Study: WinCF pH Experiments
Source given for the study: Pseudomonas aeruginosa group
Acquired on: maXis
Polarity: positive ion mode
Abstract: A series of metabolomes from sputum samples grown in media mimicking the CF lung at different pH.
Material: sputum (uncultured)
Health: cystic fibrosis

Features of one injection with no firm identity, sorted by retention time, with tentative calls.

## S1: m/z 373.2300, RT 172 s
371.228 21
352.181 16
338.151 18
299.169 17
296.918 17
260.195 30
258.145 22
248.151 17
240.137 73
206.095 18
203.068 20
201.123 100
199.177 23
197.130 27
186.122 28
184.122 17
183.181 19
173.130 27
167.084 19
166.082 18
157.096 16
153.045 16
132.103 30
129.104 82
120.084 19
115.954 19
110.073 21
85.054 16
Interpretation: Formula: undetermined. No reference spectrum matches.

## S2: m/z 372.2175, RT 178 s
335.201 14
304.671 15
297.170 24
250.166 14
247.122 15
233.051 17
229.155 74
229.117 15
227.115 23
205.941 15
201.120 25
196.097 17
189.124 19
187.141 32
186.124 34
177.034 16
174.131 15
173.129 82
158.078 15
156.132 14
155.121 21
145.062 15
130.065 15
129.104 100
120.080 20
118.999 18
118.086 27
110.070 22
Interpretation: Low-mass fragments fit 130.065 C9H8N+, 118.086 C5H12NO2+. Formula: undetermined. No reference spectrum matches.

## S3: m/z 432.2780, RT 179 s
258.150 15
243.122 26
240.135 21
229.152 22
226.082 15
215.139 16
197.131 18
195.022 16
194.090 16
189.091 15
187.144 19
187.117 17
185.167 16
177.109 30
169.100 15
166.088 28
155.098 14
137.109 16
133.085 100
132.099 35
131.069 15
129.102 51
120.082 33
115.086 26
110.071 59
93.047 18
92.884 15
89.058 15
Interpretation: Low-mass fragments fit 120.082 C8H10N+, 115.086 C5H11N2O+. Possible markers: 120.082 (phenylalanine immonium). Formula: undetermined. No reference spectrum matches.

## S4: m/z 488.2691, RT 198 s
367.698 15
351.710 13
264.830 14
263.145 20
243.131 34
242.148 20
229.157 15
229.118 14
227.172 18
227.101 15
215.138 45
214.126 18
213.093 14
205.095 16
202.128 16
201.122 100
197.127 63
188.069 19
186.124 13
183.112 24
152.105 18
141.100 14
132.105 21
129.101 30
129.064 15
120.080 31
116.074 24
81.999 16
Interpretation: Low-mass fragments fit 120.080 C8H10N+. Possible markers: 120.080 (phenylalanine immonium). Formula: undetermined. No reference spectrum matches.

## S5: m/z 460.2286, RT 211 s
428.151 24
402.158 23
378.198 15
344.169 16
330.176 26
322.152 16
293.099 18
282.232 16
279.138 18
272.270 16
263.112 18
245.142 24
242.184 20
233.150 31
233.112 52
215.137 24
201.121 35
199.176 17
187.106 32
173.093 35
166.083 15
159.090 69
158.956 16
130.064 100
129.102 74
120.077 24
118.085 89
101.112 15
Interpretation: Low-mass fragments fit 130.064 C9H8N+, 118.085 C5H12NO2+. Possible markers: 130.064 (indole methylene). Formula: undetermined. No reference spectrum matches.

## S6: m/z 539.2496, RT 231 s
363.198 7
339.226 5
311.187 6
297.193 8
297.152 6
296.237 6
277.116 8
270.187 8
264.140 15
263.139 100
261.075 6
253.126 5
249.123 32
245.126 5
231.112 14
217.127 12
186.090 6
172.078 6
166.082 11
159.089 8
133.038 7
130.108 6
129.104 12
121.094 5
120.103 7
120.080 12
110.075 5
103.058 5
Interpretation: Tentative composition C28H35N4O7+. Estimated probability 0.54.
Peak formulas, by exact mass: m/z 296.237 C21H30N+; m/z 277.116 C14H17N2O4+; m/z 270.187 C18H24NO+; m/z 263.139 C14H19N2O3+; m/z 249.123 C13H17N2O3+; m/z 231.112 C13H15N2O2+; m/z 186.090 C12H12NO+; m/z 166.082 C4H12N3O4+; m/z 120.103 C5H14NO2+; m/z 120.080 C8H10N+

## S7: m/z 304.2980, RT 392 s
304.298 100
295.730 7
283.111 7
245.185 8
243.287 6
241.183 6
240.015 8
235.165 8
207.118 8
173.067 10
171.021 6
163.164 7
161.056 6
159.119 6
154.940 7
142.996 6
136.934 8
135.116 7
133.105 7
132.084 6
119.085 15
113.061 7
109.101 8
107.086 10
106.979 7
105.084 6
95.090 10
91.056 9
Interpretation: Low-mass fragments fit 135.116 C10H15+, 119.085 C9H11+, 109.101 C8H13+. Formula: undetermined. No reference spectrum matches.

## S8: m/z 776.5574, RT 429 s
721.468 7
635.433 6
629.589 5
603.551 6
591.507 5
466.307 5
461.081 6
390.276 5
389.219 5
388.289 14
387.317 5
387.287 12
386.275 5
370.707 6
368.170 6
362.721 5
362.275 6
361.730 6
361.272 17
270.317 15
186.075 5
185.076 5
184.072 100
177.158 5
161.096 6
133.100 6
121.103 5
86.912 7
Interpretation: Tentative composition C45H79NO7P+. Likely class: Glycerophospholipids. Estimated probability 0.64.
Peak formulas, by exact mass: m/z 629.589 C42H77O3+ loss of C3H2NO4P; m/z 466.307 C26H45NO4P+; m/z 390.276 C20H41NO4P+; m/z 387.287 C25H39O3+; m/z 361.272 C23H37O3+; m/z 184.072 C5H15NO4P+; m/z 161.096 C11H13O+

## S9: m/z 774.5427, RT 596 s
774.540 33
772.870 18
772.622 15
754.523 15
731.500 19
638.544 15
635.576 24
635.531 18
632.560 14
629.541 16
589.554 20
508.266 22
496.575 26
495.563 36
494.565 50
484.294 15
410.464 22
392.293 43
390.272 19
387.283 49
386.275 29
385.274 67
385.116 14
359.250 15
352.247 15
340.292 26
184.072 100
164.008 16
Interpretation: Tentative composition C45H77NO7P+. Likely class: Glycerophospholipids. Estimated probability 0.57.
Peak formulas, by exact mass: m/z 774.540 C45H77NO7P+ (precursor); m/z 731.500 C43H72O7P+ loss of C2H5N; m/z 635.576 C44H75O2+ loss of CH2NO5P; m/z 632.560 C40H74NO4+ loss of C5H3O3P; m/z 589.554 C39H73O3+ loss of C6H4NO4P; m/z 484.294 C26H45O6P+•; m/z 385.274 C25H37O3+; m/z 352.247 C20H34NO4+; m/z 184.072 C5H15NO4P+

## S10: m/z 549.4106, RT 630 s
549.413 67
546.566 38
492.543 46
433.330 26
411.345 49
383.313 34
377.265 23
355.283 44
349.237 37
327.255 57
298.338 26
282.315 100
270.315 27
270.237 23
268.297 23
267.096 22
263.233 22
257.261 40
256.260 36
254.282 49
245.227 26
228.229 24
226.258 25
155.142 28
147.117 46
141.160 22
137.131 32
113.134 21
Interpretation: Tentative composition C31H58NaO6+. This scan alone may not settle the call.

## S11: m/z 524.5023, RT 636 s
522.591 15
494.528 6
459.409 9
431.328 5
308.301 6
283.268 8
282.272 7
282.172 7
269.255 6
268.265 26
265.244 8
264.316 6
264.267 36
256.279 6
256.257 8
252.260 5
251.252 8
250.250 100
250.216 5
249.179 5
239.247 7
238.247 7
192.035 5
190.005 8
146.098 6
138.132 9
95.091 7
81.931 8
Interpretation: Tentative composition C33H66NO3+. Some main peaks are unassigned, so the spectrum may be mixed.

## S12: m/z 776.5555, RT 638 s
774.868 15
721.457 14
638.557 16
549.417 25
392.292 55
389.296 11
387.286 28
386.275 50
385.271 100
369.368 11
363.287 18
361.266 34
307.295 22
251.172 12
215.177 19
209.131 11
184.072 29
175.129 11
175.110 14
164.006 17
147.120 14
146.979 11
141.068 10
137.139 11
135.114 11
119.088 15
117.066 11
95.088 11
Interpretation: Tentative composition C45H79NO7P+. Likely class: Glycerophospholipids. Estimated probability 0.74.
Peak formulas, by exact mass: m/z 392.292 C20H43NO4P+; m/z 363.287 C23H39O3+; m/z 184.072 C9H12O4+•; m/z 175.110 C12H15O+; m/z 141.068 C4H14O3P+

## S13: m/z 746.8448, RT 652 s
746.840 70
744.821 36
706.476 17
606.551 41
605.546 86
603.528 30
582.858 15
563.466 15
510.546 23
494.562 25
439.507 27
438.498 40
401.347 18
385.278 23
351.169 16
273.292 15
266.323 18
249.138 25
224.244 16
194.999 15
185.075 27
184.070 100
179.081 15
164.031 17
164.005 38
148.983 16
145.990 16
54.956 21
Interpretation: Formula: undetermined. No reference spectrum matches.

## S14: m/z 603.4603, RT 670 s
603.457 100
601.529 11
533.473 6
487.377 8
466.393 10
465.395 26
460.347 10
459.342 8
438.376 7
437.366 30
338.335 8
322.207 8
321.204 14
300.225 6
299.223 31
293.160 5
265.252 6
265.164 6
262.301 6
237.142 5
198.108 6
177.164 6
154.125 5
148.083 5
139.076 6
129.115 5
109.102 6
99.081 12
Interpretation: Low-mass fragments fit 99.081 C6H11O+. Formula: undetermined. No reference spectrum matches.

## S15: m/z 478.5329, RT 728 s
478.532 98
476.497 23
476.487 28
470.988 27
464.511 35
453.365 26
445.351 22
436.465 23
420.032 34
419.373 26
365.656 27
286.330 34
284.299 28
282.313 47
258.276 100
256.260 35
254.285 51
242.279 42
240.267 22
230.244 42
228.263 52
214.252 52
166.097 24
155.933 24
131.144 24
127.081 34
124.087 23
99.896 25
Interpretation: Low-mass fragments fit 166.097 C8H12N3O+, 131.144 C8H19O+. Formula: undetermined. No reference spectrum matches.
